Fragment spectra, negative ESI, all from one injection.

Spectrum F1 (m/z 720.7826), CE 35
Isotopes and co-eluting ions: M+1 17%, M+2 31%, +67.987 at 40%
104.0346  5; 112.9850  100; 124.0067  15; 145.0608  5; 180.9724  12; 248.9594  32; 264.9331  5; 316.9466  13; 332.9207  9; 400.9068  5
Formula: undetermined. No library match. RT 0.6 min.

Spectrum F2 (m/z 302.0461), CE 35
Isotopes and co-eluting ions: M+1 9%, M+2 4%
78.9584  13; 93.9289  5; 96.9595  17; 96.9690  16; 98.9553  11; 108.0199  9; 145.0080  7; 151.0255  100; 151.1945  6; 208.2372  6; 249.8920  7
Best ion formula, uncertain: C8H15NO9P-. What was isolated is the M+2 isotope of that ion. RT 2.1 min.

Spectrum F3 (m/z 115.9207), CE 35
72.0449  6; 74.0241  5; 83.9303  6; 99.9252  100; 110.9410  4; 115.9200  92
Formula: undetermined. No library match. RT 1.3 min.

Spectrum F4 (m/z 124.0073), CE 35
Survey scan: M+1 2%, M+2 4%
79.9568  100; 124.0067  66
[M-H]- of C2H7NO3S; best candidate, uncertain: Taurine, NCCS(=O)(=O)O. This scan alone may not settle the call. RT 0.9 min.
Candidates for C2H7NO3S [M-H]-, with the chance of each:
Taurine, NCCS(=O)(=O)O: 53%
dimethylsulfamic acid, CN(C)S(=O)(=O)O: 3%
not listed: 44%

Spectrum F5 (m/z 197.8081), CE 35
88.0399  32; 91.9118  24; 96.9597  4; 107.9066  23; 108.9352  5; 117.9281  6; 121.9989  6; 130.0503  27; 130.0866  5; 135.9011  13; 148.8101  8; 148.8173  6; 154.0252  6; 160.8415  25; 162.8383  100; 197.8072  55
Likely inorganic or metal-containing ion. The spectrum may be mixed. RT 2.5 min.

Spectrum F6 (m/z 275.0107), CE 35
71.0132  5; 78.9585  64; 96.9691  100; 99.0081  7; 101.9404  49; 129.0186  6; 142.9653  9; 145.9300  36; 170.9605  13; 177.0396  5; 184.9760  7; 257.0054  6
Likely inorganic or metal-containing ion. The spectrum may be mixed. RT 2.3 min.

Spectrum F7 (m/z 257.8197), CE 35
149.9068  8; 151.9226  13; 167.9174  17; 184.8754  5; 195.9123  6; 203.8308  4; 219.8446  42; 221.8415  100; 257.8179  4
Likely inorganic or metal-containing ion. RT 2.5 min.

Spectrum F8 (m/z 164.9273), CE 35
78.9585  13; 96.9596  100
Likely inorganic or metal-containing ion. The spectrum may be mixed. RT 0.6 min.

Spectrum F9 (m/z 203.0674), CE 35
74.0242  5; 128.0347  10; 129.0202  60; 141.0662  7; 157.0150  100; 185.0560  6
The ion is C7H11N2O5-. This scan alone may not settle the call. The spectrum may be mixed. RT 0.8 min.

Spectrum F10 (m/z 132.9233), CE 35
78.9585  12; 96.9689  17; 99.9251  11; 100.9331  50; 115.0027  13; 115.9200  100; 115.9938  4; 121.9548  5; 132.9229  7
Likely inorganic or metal-containing ion. RT 3.3 min.

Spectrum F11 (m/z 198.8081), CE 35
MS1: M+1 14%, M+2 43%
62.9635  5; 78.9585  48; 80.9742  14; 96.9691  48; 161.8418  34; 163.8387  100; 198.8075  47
Likely inorganic or metal-containing ion. RT 1.0 min.

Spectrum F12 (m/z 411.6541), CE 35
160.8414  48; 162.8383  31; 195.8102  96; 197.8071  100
Likely inorganic or metal-containing ion. RT 1.8 min.

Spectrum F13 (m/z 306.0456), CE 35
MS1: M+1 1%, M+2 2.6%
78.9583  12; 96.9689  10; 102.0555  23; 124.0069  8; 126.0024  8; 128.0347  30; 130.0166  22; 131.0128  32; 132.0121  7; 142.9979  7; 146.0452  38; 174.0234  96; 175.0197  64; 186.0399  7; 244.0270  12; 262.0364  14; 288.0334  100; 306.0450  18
Precursor loses H2O to 288.0334. Formula: undetermined. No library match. RT 0.8 min.

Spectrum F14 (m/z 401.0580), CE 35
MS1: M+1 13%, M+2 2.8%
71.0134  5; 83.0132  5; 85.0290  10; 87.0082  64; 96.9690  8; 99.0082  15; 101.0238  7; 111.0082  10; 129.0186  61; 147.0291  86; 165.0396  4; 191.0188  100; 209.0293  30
Ranked ion formulas (unconfirmed): C12H17O15- (score 0.80, explains 92%); C16H19O8P2- (score 0.12, explains 99%). Top candidate: [M-H]- of C12H18O15. If C12H17O15-: main product ions: 209.0293 C6H9O8-, 191.0188 C6H7O7-, 165.0396 C5H9O6-, 147.0291 C5H7O5-, 129.0186 C5H5O4-, 111.0082 C5H3O3-, 101.0238 C4H5O3-, 99.0082 C4H3O3-, 87.0082 C3H3O3-, 85.0290 C4H5O2-, 83.0132 C4H3O2-, 71.0134 C3H3O2-. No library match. RT 1.0 min.

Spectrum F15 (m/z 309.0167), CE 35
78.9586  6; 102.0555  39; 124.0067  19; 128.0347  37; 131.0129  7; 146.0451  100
Formula: undetermined. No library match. The spectrum may be mixed. RT 0.7 min.

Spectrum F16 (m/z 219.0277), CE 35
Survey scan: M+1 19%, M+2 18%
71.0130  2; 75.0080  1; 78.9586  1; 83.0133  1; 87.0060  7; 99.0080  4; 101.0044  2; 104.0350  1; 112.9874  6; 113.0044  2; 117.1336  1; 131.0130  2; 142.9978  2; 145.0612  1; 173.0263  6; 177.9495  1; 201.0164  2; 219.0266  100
Precursor loses H2O to 201.0164. Formula: undetermined. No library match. RT 0.8 min.

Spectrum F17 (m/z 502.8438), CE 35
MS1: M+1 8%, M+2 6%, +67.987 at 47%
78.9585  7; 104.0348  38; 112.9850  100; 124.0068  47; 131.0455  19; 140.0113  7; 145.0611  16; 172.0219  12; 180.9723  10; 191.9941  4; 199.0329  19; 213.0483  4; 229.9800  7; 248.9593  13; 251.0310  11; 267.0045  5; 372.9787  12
Formula: undetermined. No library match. RT 0.6 min.

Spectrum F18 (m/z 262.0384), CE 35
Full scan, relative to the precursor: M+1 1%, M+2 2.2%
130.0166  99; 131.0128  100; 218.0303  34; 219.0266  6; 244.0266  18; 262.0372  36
Likely metal adduct ion. RT 0.8 min.

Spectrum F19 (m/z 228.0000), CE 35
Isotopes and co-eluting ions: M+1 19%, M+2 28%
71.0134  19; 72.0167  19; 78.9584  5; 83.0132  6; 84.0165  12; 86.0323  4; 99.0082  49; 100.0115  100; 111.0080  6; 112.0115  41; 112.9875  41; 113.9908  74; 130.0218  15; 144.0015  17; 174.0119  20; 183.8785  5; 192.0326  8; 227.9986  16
Best ion formula, uncertain: C6H8ClO7-. What was isolated is the M+1 isotope of that ion. RT 1.0 min.

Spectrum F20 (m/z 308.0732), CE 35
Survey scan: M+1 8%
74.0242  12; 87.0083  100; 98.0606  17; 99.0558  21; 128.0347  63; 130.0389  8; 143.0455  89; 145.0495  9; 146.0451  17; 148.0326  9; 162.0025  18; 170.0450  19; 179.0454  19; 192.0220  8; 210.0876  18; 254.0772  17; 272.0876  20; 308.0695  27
Ranked ion formulas (unconfirmed): C9H14N3O9- (score 0.54, explains 71%). Top candidate: [M-H]- of C9H15N3O9. If C9H14N3O9-: main product ions: 179.0454 C8H7N2O3-, 170.0450 C7H8NO4-, 146.0451 C5H8NO4-, 143.0455 C5H7N2O3-, 128.0347 C5H6NO3-, 99.0558 C4H7N2O-, 98.0606 C5H8NO-, 87.0083 C3H3O3-, 74.0242 C2H4NO2-. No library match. RT 1.3 min.

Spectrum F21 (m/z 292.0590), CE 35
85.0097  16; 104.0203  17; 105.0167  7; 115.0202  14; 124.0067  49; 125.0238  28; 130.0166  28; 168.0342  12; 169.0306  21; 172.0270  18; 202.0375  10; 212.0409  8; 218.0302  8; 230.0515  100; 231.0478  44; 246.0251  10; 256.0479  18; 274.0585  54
Formula: undetermined. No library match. The spectrum may be mixed. RT 0.7 min.

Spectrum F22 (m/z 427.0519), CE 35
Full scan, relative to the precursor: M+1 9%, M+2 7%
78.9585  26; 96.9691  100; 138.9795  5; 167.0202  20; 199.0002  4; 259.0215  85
Ranked ion formulas (unconfirmed): C11H16N4O12P- (score 0.50, explains 97%); C12H20N4O7PS2- (score 0.36, explains 97%). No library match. RT 1.5 min.

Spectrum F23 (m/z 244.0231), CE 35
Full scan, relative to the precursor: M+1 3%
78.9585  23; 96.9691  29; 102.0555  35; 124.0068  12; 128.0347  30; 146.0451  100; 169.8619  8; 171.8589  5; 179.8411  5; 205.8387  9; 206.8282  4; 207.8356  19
Best ion formula, uncertain: C5H11NO8P-. Class: Carboxylic acids and derivatives. RT 0.9 min.
Peak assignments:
146.0451 = C5H8NO4- loss of H3PO4
128.0347 = C5H6NO3-
102.0555 = C4H8NO2-
96.9691 = H2O4P-
78.9585 = O3P-

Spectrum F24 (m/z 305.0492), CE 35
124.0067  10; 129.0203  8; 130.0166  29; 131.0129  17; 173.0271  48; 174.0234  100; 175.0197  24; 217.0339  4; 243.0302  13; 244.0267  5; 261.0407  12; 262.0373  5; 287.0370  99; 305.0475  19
Precursor loses H2O to 287.0370. Ranked ion formulas (unconfirmed): C14H11FN2O3P- (score 0.42, explains 68%). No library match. RT 0.7 min.

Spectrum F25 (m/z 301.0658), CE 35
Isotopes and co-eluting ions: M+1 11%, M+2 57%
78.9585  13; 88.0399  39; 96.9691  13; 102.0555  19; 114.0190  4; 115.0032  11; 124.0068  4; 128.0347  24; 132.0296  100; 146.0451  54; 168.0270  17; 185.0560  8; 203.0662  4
Likely formula C8H14N2O6 ([M-H+HCOONa]-, ion C9H14N2NaO8-). Class: Carboxylic acids and derivatives. This ion alone may not settle the call. RT 0.8 min.
Peak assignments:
203.0662 = C7H11N2O5- loss of C2H3NaO3
185.0560 = C7H9N2O4-
168.0270 = C5H7NNaO4-
146.0451 = C5H8NO4-
132.0296 = C4H6NO4-
128.0347 = C5H6NO3-
115.0032 = C4H3O4-
114.0190 = C4H4NO3-
102.0555 = C4H8NO2-
88.0399 = C3H6NO2-

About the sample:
Organism: Homo sapiens
Acquired on: Thermo Fusion Tribrid Orbitrap
Clinical group: ulcerative colitis
Treatment: after FMT-AID
Material: colon biopsy
Sample: factor: Post-FMT; sample source: Biopsy; chromatography: Reversed phase; ACQUITY UPLC CSH C18 (100 x 1 mm, 1.7 um)
Dataset: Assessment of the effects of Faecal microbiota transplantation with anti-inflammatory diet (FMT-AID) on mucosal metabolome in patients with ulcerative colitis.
